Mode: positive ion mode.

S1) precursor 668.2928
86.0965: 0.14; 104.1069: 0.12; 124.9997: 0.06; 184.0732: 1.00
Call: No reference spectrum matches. No formula scored well. Low-mass fragments fit 104.1069 C5H14NO+, 86.0965 C5H12N+. Eluted at 3.7 min.

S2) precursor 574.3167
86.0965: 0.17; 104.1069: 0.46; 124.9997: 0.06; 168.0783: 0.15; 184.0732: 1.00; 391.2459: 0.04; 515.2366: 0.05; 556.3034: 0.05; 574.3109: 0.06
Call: Likely formula C28H48NO9P ([M+H]+, ion C28H49NO9P+). Eluted at 3.7 min.

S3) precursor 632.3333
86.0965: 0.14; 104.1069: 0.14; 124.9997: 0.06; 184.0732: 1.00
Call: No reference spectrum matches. No formula scored well. Low-mass fragments fit 104.1069 C5H14NO+, 86.0965 C5H12N+. Eluted at 3.8 min.

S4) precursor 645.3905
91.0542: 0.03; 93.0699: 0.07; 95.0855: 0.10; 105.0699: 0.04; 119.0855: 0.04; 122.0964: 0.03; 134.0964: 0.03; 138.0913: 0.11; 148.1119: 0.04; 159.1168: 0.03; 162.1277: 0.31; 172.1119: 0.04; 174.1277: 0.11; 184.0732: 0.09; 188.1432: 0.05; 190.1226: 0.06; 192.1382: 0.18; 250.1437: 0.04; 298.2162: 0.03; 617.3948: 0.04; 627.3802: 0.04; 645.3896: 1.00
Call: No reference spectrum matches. Formula candidates: C39H53N2O6+, score 0.17. Mass differences fit H2O to 627.3802, CO to 617.3948. Low-mass fragments fit 174.1277 C12H16N+, 162.1277 C11H16N+, 95.0855 C7H11+. Eluted at 3.8 min.

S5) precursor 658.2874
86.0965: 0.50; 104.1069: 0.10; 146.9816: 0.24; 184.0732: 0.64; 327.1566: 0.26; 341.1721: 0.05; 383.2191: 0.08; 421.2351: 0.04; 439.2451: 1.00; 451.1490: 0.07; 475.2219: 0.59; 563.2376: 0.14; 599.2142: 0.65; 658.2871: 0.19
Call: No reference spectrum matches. No formula scored well. Mass differences fit C3H9N to 599.2142. Low-mass fragments fit 104.1069 C5H14NO+, 86.0965 C5H12N+. Eluted at 3.9 min.

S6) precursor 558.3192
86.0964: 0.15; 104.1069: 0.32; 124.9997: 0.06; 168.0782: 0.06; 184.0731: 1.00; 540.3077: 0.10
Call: A weak lead: LPC 20:5;O, C28H48NO8P, [M+H]+. Eluted at 3.9 min.

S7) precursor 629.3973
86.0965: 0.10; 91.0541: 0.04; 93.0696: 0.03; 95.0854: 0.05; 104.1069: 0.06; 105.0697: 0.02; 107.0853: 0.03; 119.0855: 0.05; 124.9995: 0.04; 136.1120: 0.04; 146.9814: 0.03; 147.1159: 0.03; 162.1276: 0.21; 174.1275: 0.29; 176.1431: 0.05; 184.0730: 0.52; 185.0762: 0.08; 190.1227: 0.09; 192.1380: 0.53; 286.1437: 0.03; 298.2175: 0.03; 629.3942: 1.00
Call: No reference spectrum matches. No formula scored well. Low-mass fragments fit 174.1275 C12H16N+, 162.1276 C11H16N+, 86.0965 C5H12N+. Eluted at 3.9 min.

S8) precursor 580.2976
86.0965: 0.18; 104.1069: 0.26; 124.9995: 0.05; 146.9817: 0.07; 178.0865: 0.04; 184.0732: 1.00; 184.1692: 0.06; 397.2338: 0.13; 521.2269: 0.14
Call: Ion formula C28H48NNaO8P+; adduct and structure open. This scan alone may not settle the call. Eluted at 3.9 min.

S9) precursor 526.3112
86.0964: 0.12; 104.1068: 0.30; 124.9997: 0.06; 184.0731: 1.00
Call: A weak lead: PC 16:0;O, C24H48NO9P, [M+H]+. Eluted at 4.0 min.

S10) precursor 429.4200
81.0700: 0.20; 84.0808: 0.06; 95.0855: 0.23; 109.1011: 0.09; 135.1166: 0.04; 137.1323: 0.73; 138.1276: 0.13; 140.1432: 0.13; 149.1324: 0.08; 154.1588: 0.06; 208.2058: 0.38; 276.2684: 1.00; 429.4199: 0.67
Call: Tentatively CC(C)=CCNCCCCN(CC=C(C)C)CC1C(C)=CCC2C(C)(C)CCCC12C or a related isomer (C29H52N2, [M+H]+). Eluted at 4.0 min.
Structure candidates for C29H52N2 [M+H]+, most likely first: CC(C)=CCNCCCCN(CC=C(C)C)CC1C(C)=CCC2C(C)(C)CCCC12C (0.19); CC(C)=CCCC(C)=CCCC(C)=CCNCCCCNCC=C(C)CCC=C(C)C (in silico) (0.10); something else (0.71)

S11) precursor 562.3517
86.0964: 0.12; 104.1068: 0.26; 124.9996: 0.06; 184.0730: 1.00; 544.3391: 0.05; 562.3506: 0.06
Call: Probably PC 20:2, C28H52NO8P, as [M+H]+. Eluted at 4.1 min.

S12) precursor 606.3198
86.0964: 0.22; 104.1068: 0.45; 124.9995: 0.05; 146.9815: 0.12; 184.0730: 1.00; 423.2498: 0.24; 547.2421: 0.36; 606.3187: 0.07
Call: Ion formula C30H50NNaO8P+; adduct and structure open. This scan alone may not settle the call. Eluted at 4.1 min.

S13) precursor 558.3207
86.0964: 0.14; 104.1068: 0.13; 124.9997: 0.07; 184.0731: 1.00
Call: Best ion formula, uncertain: C26H50NNaO8P+. Likely class: Glycerophospholipids. Eluted at 4.1 min.

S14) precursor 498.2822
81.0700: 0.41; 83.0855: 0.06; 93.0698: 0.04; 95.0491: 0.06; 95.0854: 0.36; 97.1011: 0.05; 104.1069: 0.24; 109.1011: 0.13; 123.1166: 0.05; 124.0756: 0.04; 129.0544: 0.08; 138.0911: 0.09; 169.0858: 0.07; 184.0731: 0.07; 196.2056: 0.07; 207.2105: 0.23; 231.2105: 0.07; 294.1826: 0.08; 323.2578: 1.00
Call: A weak lead: PC 14:0;O, C22H44NO9P, [M+H]+. This scan alone may not settle the call. Eluted at 4.1 min.

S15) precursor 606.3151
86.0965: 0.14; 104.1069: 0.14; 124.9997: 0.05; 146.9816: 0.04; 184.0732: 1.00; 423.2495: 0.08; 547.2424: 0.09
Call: Ion formula C30H50NNaO8P+; adduct and structure open. This scan alone may not settle the call. Eluted at 4.1 min.

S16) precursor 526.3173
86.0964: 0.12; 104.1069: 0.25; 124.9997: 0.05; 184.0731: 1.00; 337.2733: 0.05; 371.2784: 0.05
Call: A weak lead: PC 16:0;O, C24H48NO9P, [M+H]+. Eluted at 4.1 min.

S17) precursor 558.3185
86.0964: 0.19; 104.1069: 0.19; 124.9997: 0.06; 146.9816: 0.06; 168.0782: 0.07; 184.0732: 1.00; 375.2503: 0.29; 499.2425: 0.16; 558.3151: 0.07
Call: Best ion formula, uncertain: C26H50NNaO8P+. Eluted at 4.1 min.

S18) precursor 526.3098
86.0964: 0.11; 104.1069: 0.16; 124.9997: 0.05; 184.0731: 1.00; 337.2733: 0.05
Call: A weak lead: PC 16:0;O, C24H48NO9P, [M+H]+. Eluted at 4.1 min.

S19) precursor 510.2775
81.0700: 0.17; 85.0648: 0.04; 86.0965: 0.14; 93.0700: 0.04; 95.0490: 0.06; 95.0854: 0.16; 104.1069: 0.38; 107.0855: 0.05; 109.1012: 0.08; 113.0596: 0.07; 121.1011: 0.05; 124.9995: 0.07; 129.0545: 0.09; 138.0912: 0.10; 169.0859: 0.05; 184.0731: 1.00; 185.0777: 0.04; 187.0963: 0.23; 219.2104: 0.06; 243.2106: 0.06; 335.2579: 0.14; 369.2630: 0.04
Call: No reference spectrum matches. No formula scored well. Low-mass fragments fit 104.1069 C5H14NO+, 95.0854 C7H11+, 81.0700 C6H9+. Possible markers: 104.1069 (choline). Eluted at 4.1 min.

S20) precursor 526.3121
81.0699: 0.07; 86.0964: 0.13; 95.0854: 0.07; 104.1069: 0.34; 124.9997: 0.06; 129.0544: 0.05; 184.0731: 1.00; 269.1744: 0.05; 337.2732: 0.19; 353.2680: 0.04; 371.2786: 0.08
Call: A weak lead: PC 16:0;O, C24H48NO9P, [M+H]+. Eluted at 4.2 min.

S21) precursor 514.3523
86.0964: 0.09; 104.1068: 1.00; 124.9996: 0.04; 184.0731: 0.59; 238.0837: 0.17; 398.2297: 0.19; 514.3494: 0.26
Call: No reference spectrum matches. No formula scored well. Low-mass fragments fit 104.1068 C5H14NO+, 86.0964 C5H12N+. Possible markers: 104.1068 (choline). Eluted at 4.2 min.

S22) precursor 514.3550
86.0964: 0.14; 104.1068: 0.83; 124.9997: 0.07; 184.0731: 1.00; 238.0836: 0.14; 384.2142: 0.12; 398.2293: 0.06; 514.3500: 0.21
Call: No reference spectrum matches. Formula candidates: C31H48NO5+, score 0.10. Low-mass fragments fit 104.1068 C5H14NO+, 86.0964 C5H12N+. Possible markers: 104.1068 (choline). Eluted at 4.2 min.

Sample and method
Sample origin: Tunicata
MS platform: 6545 Q-TOF LC/MS
Preparation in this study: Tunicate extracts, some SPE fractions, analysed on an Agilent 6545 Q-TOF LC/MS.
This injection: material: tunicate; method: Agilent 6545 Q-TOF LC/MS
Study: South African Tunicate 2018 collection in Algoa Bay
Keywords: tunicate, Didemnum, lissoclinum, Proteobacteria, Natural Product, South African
